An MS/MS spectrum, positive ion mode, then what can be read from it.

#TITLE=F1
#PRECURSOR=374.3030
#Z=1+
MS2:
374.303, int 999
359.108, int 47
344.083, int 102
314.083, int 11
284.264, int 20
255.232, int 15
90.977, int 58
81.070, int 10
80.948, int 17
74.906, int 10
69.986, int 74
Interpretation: The ion is C22H41NNaO2+. Another ion of the same compound would help confirm this. RT = 469 s

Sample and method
Instrument: Q Exactive
Study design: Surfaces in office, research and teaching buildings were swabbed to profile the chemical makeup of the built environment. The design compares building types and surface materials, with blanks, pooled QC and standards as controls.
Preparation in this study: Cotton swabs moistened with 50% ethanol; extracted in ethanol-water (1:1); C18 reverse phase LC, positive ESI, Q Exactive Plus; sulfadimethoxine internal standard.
Run type: standard
Method: C18 positive ESI Q Exactive Plus
Data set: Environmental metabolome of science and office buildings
